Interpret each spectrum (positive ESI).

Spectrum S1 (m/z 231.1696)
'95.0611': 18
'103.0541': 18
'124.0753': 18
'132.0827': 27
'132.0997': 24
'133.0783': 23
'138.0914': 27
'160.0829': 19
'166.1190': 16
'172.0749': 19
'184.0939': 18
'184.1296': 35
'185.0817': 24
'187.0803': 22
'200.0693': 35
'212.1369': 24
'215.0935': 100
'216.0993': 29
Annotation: Tentative composition C11H23N2O3+. This scan alone may not settle the call. Some main peaks are unassigned, so the spectrum may be mixed. Elutes at 0.7 min.

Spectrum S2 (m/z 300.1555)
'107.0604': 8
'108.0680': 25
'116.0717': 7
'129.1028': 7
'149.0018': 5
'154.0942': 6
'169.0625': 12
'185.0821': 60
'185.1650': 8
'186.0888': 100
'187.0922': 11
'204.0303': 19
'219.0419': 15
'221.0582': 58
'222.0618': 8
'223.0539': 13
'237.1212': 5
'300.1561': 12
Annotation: Low-mass fragments fit 116.0717 C5H10NO2+, 107.0604 C6H7N2+. No formula scored well. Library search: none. Elutes at 0.8 min.

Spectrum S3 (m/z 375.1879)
'120.0797': 19
'129.0997': 24
'130.0475': 25
'136.0753': 24 <C8H10NO+>
'143.1189': 16 <C7H15N2O+>
'147.0772': 17 <C5H11N2O3+>
'166.0851': 19
'181.0595': 37
'197.1267': 33
'209.0575': 23
'216.0999': 20
'216.1230': 17 <C10H18NO4+>
'225.1319': 17
'258.1148': 17
'287.1228': 17 <C12H19N2O6+ loss of C3H8N2O>
'329.1787': 22
'373.1997': 31
'375.1882': 100 <precursor>
Annotation: Ion C15H27N4O7+, likely [M+H]+ of C15H26N4O7; structure open. This scan alone may not settle the call. Elutes at 0.8 min.
Chance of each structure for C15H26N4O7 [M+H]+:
  Asn-Glu-Leu, CC(C)CC(NC(=O)C(CCC(=O)O)NC(=O)C(N)CC(N)=O)C(=O)O 11%
  Asn-Glu-Ile, CCC(C)C(NC(=O)C(CCC(=O)O)NC(=O)C(N)CC(N)=O)C(=O)O 7%
  not listed 82%

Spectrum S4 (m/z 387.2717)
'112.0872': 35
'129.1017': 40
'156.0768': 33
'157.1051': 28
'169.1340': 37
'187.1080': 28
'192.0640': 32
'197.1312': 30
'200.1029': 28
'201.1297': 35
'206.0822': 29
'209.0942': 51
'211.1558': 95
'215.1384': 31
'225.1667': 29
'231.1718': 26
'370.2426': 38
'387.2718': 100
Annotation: Mass differences fit NH3 to 370.2426. Low-mass fragments fit 156.0768 C6H10N3O2+. No formula scored well. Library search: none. Elutes at 0.8 min.

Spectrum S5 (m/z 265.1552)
'110.0693': 8
'120.0492': 8
'120.0815': 13 <C8H10N+>
'121.0794': 12
'123.0918': 16 <C7H11N2+>
'126.0828': 8
'132.0833': 11
'133.0794': 10
'159.0511': 8
'162.0886': 11
'163.0842': 10
'165.1016': 100 <C9H13N2O+>
'166.0913': 9
'202.0516': 8
'203.0813': 10 <C11H11N2O2+ loss of C3H10O>
'207.1100': 8
'217.1263': 8
'265.1546': 71 <precursor>
Annotation: Ion C14H21N2O3+, likely [M+H]+ of C14H20N2O3; structure open. This scan alone may not settle the call. Elutes at 0.8 min.

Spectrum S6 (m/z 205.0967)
'115.0538': 19 <C9H7+ loss of C2H6N2O2>
'116.0501': 12 <C8H6N+ loss of C3H7NO2>
'117.0583': 15 <C8H7N+•>
'118.0650': 42 <C8H8N+ loss of C3H5NO2>
'119.0660': 10
'130.0645': 13 <C9H8N+ loss of C2H5NO2>
'132.0814': 18 <C9H10N+ loss of C2H3NO2>
'134.0604': 18 <C8H8NO+ loss of C3H5NO>
'142.0638': 13
'143.0729': 33 <C10H9N+•>
'144.0444': 74 <C9H6NO+ loss of C2H7NO>
'144.0803': 22 <C10H10N+ loss of CH3NO2>
'146.0605': 42 <C9H8NO+ loss of C2H5NO>
'147.0633': 13
'148.0401': 23 <C8H6NO2+ loss of C3H7N>
'162.0548': 100 <C9H8NO2+ loss of C2H5N>
'170.0612': 16 <C11H8NO+ loss of H2O + NH3>
'188.0688': 18
Annotation: [M+H]+ of C11H12N2O2; best candidate, uncertain: Tryptophan, NC(Cc1c[nH]c2ccccc12)C(=O)O. Elutes at 0.9 min.
Chance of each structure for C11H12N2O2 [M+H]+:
  Tryptophan, NC(Cc1c[nH]c2ccccc12)C(=O)O 65%
  not listed 35%

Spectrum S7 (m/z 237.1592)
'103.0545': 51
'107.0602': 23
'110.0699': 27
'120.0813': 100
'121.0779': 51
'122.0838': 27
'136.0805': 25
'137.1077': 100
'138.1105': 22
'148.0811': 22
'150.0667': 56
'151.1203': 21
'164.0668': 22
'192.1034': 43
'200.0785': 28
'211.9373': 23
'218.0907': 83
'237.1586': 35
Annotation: Tentative composition C13H21N2O2+. This scan alone may not settle the call. Some main peaks are unassigned, so the spectrum may be mixed. Elutes at 0.9 min.

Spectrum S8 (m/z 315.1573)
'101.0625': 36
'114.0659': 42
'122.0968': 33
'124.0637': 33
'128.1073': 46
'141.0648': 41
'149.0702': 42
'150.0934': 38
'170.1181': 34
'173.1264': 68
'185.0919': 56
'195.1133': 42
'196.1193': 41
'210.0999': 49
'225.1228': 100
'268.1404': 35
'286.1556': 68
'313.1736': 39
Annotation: Low-mass fragments fit 122.0968 C8H12N+, 114.0659 C4H8N3O+. Tentative formulas, best first: C15H19N6O2+ 0.12. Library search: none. Elutes at 0.9 min.

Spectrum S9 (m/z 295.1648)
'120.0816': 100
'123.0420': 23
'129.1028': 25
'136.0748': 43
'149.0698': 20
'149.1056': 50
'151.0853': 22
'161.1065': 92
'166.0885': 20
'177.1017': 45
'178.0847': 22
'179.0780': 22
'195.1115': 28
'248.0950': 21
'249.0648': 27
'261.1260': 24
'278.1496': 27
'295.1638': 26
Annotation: Mass differences fit C6H10O4 to 149.1056. Low-mass fragments fit 120.0816 C8H10N+. No formula scored well. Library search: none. Elutes at 0.9 min.

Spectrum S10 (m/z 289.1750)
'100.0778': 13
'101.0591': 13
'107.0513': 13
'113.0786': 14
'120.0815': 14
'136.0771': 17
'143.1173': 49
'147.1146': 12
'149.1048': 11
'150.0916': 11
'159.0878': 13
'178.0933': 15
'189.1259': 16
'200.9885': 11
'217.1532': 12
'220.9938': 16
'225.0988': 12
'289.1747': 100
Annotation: Mass differences fit C6H10O4 to 143.1173. Low-mass fragments fit 120.0815 C8H10N+. No formula scored well. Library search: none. Elutes at 0.9 min.

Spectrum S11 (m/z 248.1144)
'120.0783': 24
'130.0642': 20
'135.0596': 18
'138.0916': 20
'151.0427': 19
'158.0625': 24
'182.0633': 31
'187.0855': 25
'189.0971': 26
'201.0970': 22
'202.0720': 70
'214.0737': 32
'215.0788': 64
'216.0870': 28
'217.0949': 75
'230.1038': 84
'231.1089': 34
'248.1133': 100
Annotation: Tentative composition C11H14N5O2+. This scan alone may not settle the call. Elutes at 1.0 min.

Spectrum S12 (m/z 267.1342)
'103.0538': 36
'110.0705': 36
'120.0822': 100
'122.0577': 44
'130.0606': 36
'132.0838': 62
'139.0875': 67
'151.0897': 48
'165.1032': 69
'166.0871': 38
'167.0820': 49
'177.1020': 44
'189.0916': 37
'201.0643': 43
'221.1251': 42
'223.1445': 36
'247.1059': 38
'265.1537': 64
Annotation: Tentative composition C13H19N2O4+. This scan alone may not settle the call. Elutes at 1.0 min.

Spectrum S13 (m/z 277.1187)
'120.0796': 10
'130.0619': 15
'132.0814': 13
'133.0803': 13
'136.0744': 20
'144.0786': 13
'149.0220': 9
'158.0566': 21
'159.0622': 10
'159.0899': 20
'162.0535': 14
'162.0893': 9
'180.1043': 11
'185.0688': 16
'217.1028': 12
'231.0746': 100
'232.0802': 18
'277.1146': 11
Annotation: Tentative composition C14H17N2O4+. This scan alone may not settle the call. Elutes at 1.0 min.

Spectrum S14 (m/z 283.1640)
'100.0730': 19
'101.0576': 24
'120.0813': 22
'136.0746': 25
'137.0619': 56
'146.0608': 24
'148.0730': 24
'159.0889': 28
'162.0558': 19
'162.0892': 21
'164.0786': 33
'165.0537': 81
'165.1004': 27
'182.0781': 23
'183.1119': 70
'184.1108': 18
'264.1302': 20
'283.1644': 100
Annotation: Low-mass fragments fit 120.0813 C8H10N+. No formula scored well. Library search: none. Elutes at 1.0 min.

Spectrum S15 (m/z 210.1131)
'103.0515': 11
'109.0781': 13
'111.0932': 8
'116.0496': 9 <C8H6N+ loss of C3H10O3>
'126.0655': 8
'134.0632': 11
'135.0933': 8
'144.0433': 66
'145.0493': 11
'147.0898': 14
'148.0387': 12 <C8H6NO2+ loss of C3H10O>
'149.1085': 9
'162.0547': 100 <C9H8NO2+ loss of C2H8O>
'162.0906': 8
'163.0556': 19
'166.1206': 9
'194.0930': 20 <C11H14O3+•>
'208.0757': 10
Annotation: Ion C11H16NO3+, likely [M+H]+ of C11H15NO3; structure open. Elutes at 1.1 min.

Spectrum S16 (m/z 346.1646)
'101.0596': 14 <C5H9O2+>
'130.0862': 14 <C6H12NO2+>
'136.0773': 42
'144.0565': 18 <C10H8O+•>
'152.0664': 14
'167.0823': 36
'175.1148': 15
'182.1213': 14
'185.0830': 19 <C12H11NO+•>
'186.0891': 20
'214.0849': 24 <C10H14O5+•>
'217.0944': 14
'246.1109': 18
'258.1058': 18 <C19H14O+•>
'283.1365': 21
'285.1357': 57 <C17H19NO3+•>
'286.1453': 23 <C17H20NO3+ loss of C2H4O2>
'346.1640': 100 <precursor>
Annotation: Tentative composition C19H24NO5+. This scan alone may not settle the call. Elutes at 1.1 min.

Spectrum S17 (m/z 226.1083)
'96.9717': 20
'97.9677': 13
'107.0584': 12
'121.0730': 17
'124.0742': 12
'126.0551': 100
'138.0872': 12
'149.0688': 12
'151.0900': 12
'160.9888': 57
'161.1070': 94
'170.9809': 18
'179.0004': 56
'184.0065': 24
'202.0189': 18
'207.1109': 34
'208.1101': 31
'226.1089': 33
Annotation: Tentative composition C11H16NO4+. Some main peaks are unassigned, so the spectrum may be mixed. Elutes at 1.2 min.

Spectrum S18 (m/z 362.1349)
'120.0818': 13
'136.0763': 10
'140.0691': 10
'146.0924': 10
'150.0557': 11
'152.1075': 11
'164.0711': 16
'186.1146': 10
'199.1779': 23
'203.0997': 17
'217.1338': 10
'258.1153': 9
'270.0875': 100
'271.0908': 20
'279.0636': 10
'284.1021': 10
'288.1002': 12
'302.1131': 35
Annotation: Mass differences fit C2H4O2 to 302.1131. Low-mass fragments fit 146.0924 C5H12N3O2+, 120.0818 C8H10N+. No formula scored well. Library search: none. Elutes at 1.3 min.

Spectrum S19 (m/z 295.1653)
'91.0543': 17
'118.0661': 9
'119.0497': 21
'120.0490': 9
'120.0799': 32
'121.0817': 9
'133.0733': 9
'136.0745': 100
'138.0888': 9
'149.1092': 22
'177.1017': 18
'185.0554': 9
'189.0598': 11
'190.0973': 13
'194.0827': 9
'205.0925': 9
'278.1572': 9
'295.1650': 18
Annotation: Ion formula C15H23N2O4+; adduct and structure open. This scan alone may not settle the call. Elutes at 1.4 min.

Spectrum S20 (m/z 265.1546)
'103.0545': 24 <C8H7+>
'119.0859': 5 <C9H11+>
'120.0805': 100 <C8H10N+>
'121.0839': 9
'130.0648': 6 <C9H8N+>
'146.0912': 8
'158.0960': 5 <C11H12N+>
'160.0790': 6
'162.0977': 6
'163.1156': 5
'172.0509': 6
'176.0733': 5
'188.0719': 6 <C11H10NO2+ loss of C3H11NO>
'190.1176': 6
'202.0855': 6 <C12H12NO2+ loss of C2H9NO>
'231.0746': 12
'246.0957': 7
'265.1559': 7 <precursor>
Annotation: Tentative composition C14H21N2O3+. Elutes at 1.5 min.

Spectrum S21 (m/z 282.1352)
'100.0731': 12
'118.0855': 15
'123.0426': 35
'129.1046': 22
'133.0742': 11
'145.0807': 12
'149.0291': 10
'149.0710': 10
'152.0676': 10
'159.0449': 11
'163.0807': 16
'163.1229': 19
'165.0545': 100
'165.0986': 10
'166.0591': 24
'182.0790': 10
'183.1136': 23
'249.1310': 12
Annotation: Ion C14H20NO5+, likely [M+H]+ of C14H19NO5; structure open. Elutes at 1.5 min.

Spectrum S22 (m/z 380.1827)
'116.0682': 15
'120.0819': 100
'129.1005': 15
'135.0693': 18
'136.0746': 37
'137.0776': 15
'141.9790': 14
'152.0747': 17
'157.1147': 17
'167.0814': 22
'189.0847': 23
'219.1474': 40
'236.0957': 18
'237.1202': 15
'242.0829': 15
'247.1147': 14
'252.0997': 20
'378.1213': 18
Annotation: Low-mass fragments fit 120.0819 C8H10N+. No formula scored well. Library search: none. Elutes at 1.5 min.

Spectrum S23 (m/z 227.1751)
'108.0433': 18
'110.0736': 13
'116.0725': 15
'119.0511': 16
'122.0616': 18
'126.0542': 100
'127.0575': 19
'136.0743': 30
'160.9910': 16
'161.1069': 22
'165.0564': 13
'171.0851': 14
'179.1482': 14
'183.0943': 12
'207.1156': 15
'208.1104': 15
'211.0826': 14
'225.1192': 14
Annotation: No formula scored well. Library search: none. Elutes at 1.6 min.

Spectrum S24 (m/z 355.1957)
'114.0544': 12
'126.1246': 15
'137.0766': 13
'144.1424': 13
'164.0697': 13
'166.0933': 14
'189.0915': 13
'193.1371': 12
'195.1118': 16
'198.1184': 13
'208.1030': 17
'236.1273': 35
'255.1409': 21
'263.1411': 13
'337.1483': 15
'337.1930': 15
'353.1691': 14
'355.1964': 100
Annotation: No formula scored well. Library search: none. Elutes at 1.6 min.

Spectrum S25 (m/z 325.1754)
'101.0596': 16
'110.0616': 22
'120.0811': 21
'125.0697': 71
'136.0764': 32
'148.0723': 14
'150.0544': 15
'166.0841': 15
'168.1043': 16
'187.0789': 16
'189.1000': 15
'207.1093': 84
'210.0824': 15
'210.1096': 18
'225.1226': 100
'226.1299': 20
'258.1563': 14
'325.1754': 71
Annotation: Low-mass fragments fit 120.0811 C8H10N+. No formula scored well. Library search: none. Elutes at 1.6 min.

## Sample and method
The study covers: Homo sapiens, Rattus norvegicus
MS platform: maXis
Preparation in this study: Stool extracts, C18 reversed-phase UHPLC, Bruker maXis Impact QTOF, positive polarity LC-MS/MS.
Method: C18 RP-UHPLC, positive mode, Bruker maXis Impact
Material: stool
Data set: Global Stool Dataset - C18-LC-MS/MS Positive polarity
